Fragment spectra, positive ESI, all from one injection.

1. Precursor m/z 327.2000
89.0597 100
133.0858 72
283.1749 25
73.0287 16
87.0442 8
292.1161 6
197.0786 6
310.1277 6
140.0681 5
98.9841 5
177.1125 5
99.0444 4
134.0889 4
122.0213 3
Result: Tentatively heptaethylene glycol, OCCOCCOCCOCCOCCOCCOCCO (C14H30O8, [M+H]+). Likely class: Organooxygen compounds. Confidence 0.58. It comes off at 0.6 min.
Peaks:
  m/z 73.0287 C3H5O2+
  m/z 87.0442 C4H7O2+
  m/z 89.0597 C4H9O2+
  m/z 99.0444 C5H7O2+
  m/z 133.0858 C6H13O3+
  m/z 177.1125 C8H17O4+
  m/z 283.1749 C12H27O7+
Possible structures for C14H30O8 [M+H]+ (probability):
  heptaethylene glycol, OCCOCCOCCOCCOCCOCCOCCO 0.58
  other 0.42

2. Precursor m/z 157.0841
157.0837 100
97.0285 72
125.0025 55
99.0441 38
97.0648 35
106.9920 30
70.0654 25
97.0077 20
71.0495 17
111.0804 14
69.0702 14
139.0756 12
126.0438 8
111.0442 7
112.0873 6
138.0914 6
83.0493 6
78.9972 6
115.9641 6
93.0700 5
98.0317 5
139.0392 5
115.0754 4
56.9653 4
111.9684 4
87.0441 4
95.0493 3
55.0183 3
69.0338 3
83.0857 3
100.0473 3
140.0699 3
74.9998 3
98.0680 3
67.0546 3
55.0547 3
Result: Fragments with one fitting formula: 93.0700 C7H9+. It comes off at 0.6 min.

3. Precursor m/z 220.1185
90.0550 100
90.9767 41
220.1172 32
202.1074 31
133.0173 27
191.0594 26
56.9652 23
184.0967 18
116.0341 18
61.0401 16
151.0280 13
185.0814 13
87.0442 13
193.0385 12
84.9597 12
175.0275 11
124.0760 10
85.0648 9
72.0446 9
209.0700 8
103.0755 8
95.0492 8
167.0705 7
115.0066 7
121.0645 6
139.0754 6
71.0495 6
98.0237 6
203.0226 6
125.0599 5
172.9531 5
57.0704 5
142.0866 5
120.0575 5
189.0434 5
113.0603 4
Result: Likely pantothenic acid, CC(C)(CO)C(O)C(=O)NCCC(=O)O or a close isomer (C9H17NO5, [M+H]+). Confidence 0.76. It comes off at 0.6 min.
Peaks:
  m/z 57.0704 C4H9+
  m/z 71.0495 C4H7O+
  m/z 72.0446 C3H6NO+
  m/z 85.0648 C5H9O+
  m/z 87.0442 C4H7O2+
  m/z 90.0550 C3H8NO2+
  m/z 95.0492 C6H7O+
  m/z 98.0237 C4H4NO2+
  m/z 103.0755 C5H11O2+
  m/z 113.0603 C6H9O2+
  m/z 116.0341 C4H6NO3+
  m/z 121.0645 C8H9O+
  m/z 124.0760 C7H10NO+
  m/z 125.0599 C7H9O2+
  m/z 139.0754 C8H11O2+
  m/z 142.0866 C7H12NO2+
  m/z 167.0705 C9H11O3+
  m/z 184.0967 C9H14NO3+
  m/z 185.0814 C9H13O4+
  m/z 202.1074 C9H16NO4+
  m/z 220.1172 precursor
Possible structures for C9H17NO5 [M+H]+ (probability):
  pantothenic acid, CC(C)(CO)C(O)C(=O)NCCC(=O)O 0.49
  CC(C)(CO)C(O)C(=O)OCCC(N)=O 0.05
  3-[(2,4-dihydroxy-4-methylpentanoyl)amino]propanoic acid, CC(C)(O)CC(O)C(=O)NCCC(=O)O 0.04
  other 0.42

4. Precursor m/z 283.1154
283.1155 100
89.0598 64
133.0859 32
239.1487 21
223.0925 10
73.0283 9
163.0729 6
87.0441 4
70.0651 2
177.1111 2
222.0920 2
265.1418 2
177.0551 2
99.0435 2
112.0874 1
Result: C12H20NaO6+; most likely C12H20O6 as [M+Na]+. No structure assigned. This scan alone may not settle the call. Confidence 0.88. It comes off at 0.6 min.
Peaks:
  m/z 73.0283 C3H5O2+
  m/z 87.0441 C4H7O2+
  m/z 89.0598 C4H9O2+
  m/z 133.0859 C6H13O3+
  m/z 163.0729 C8H12NaO2+
  m/z 223.0925 C10H16NaO4+
  m/z 283.1155 precursor

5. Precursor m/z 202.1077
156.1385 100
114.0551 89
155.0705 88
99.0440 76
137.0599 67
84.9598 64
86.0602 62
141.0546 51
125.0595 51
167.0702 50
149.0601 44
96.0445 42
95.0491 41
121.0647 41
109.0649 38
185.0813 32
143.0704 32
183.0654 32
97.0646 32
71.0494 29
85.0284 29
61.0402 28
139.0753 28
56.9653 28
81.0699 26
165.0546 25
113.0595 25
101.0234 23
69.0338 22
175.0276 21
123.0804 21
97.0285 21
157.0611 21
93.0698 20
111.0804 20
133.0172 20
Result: Tentative composition C9H16NO4+. Possibly formed in the source. Confidence 0.76. It comes off at 0.7 min.
Peaks:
  m/z 69.0338 C4H5O+
  m/z 71.0494 C4H7O+
  m/z 81.0699 C6H9+
  m/z 85.0284 C4H5O2+
  m/z 93.0698 C7H9+
  m/z 95.0491 C6H7O+
  m/z 97.0285 C5H5O2+
  m/z 97.0646 C6H9O+
  m/z 99.0440 C5H7O2+
  m/z 101.0234 C4H5O3+
  m/z 109.0649 C7H9O+
  m/z 111.0804 C7H11O+
  m/z 113.0595 C6H9O2+
  m/z 121.0647 C8H9O+
  m/z 123.0804 C8H11O+
  m/z 125.0595 C7H9O2+
  m/z 137.0599 C8H9O2+
  m/z 139.0753 C8H11O2+
  m/z 141.0546 C7H9O3+
  m/z 143.0704 C7H11O3+
  m/z 149.0601 C9H9O2+
  m/z 155.0705 C8H11O3+
  m/z 167.0702 C9H11O3+
  m/z 185.0813 C9H13O4+

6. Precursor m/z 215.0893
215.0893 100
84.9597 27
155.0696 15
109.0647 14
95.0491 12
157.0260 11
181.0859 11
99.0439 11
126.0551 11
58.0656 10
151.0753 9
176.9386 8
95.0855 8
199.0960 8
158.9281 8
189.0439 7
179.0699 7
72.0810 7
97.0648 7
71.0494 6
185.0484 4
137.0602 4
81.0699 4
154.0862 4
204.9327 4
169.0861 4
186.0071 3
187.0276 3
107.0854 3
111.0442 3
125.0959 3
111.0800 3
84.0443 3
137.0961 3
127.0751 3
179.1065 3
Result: Tentative composition C8H16NaO5+. The call may need more than this one scan. It comes off at 0.7 min.

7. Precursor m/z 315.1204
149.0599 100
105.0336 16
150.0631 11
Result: Tentative composition C18H19O5+. Another ion of the same compound would help confirm this. Confidence 0.54. It comes off at 0.7 min.
Peaks:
  m/z 105.0336 C7H5O+
  m/z 149.0599 C9H9O2+

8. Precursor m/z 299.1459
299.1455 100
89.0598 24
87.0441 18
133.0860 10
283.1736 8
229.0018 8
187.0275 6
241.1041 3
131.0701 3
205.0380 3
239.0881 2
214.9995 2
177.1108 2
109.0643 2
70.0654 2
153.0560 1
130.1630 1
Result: Tentative composition C13H24NaO6+. This scan alone may not settle the call. Confidence 0.78. It comes off at 0.8 min.
Peaks:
  m/z 87.0441 C4H7O2+
  m/z 89.0598 C4H9O2+
  m/z 109.0643 C7H9O+
  m/z 131.0701 C6H11O3+
  m/z 133.0860 C6H13O3+
  m/z 153.0560 C8H9O3+
  m/z 239.0881 C10H16NaO5+
  m/z 241.1041 C10H18NaO5+
  m/z 299.1455 precursor

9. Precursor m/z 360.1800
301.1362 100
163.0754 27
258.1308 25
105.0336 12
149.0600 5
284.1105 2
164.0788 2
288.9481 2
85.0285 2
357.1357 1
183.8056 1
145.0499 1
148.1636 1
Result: The ion is C20H26NO5+. This scan alone may not settle the call. Much of the strong signal is not assigned to this ion. It comes off at 0.8 min.

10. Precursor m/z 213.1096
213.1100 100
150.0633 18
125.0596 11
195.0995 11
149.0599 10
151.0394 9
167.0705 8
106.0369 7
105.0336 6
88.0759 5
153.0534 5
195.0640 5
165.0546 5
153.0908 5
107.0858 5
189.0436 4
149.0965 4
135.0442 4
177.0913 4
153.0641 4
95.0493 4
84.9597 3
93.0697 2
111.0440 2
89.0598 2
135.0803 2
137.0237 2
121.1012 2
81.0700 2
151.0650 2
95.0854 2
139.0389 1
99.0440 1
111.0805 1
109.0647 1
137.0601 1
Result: Tentative composition C9H18NaO4+. The call may need more than this one scan. It comes off at 0.8 min.

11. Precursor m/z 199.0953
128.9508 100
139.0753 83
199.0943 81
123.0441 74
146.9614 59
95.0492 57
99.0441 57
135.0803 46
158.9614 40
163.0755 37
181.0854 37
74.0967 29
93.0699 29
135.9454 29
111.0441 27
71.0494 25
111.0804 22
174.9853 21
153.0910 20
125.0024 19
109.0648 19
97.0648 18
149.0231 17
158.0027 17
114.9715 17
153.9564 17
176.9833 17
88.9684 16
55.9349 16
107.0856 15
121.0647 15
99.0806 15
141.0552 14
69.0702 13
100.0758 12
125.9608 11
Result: Neutral losses: H2O to 181.0854, CH2O2 to 153.0910, C2H4O2 to 139.0753, CH2O2 + H2O to 135.0803. Fragments with one fitting formula: 107.0856 C8H11+, 93.0699 C7H9+, 69.0702 C5H9+. It comes off at 0.8 min.

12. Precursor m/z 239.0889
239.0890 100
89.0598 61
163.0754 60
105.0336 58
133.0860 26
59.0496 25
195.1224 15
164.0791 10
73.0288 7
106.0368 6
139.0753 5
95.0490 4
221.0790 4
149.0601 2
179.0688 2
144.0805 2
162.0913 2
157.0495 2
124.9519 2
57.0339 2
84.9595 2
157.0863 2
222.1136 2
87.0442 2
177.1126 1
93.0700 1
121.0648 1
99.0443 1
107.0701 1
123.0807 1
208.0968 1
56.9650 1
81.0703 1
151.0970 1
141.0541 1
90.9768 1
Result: Tentative composition C10H16NaO5+. This scan alone may not settle the call. Confidence 0.78. It comes off at 0.8 min.
Peaks:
  m/z 59.0496 C3H7O+
  m/z 73.0288 C3H5O2+
  m/z 89.0598 C4H9O2+
  m/z 95.0490 C6H7O+
  m/z 105.0336 C7H5O+
  m/z 133.0860 C6H13O3+
  m/z 139.0753 C8H11O2+
  m/z 163.0754 C10H11O2+
  m/z 221.0790 C10H14NaO4+
  m/z 239.0890 precursor

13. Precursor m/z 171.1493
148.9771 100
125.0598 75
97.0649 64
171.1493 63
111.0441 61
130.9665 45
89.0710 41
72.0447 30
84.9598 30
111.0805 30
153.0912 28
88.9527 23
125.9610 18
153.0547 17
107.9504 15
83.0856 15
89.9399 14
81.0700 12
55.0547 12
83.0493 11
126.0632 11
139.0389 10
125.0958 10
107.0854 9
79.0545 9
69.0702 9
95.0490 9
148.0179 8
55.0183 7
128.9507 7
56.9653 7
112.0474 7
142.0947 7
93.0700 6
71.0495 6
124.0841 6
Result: Tentative composition C9H19N2O+. Much of the strong signal is not assigned to this ion. It comes off at 0.9 min.

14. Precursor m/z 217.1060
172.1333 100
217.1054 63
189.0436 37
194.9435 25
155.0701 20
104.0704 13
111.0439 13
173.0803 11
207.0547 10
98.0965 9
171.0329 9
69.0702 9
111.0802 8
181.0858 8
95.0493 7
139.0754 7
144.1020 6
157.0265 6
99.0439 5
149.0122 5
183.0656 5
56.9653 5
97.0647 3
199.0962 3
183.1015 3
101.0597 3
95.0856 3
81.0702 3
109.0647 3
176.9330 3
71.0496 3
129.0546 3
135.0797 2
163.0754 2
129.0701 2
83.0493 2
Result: Tentative composition C9H14N4NaO+. This scan alone may not settle the call. Much of the strong signal is not assigned to this ion. It comes off at 0.9 min.

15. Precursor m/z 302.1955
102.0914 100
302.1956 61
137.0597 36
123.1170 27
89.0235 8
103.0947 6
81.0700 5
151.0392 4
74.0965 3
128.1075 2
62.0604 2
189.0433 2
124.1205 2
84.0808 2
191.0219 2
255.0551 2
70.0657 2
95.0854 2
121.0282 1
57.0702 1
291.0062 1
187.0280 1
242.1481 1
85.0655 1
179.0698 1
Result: Tentatively CC1(C)CC(OC(=O)CCC(=O)O)CC(C)(C)N1CCO (C15H27NO5, [M+H]+). Confidence 0.62. It comes off at 0.9 min.
Peaks:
  m/z 81.0700 C6H9+
  m/z 89.0235 C3H5O3+
  m/z 102.0914 C5H12NO+
  m/z 123.1170 C9H15+
  m/z 137.0597 C8H9O2+
  m/z 151.0392 C8H7O3+
  m/z 302.1956 precursor
Possible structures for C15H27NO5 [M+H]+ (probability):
  CC1(C)CC(OC(=O)CCC(=O)O)CC(C)(C)N1CCO 0.62
  CC1(C)CC(O)CC(C)(C)N1CCOC(=O)CCC(=O)O 0.05
  CCON1C(C)(C)CC(OC(=O)CCC(=O)O)CC1(C)C 0.04
  CC(O)N1C(C)(C)CC(OC(=O)CCC(=O)O)CC1(C)C 0.03
  other 0.26

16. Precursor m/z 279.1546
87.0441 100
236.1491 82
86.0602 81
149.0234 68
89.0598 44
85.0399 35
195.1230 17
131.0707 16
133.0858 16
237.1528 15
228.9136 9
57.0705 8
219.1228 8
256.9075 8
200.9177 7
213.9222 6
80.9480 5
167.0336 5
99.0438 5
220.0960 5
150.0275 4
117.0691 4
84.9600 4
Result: Neutral losses: HNCO to 236.1491. Fragments with one fitting formula: 89.0598 C4H9O2+, 87.0441 C4H7O2+, 86.0602 C4H8NO+, 85.0399 C3H5N2O+, 57.0705 C4H9+. Often a marker: 89.0598 (polyethylene glycol unit); isomers are possible. Ranked ion formulas (unconfirmed): C11H23N2O6+, score 0.32. It comes off at 0.9 min.

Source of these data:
Source: Homo sapiens
Mass spectrometer: Q Exactive
Extract: ethanol-water (9:1)
Method: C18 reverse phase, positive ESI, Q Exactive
Material: oral cavity swab
Tags: SEED, untargeted metabolomics, fecal
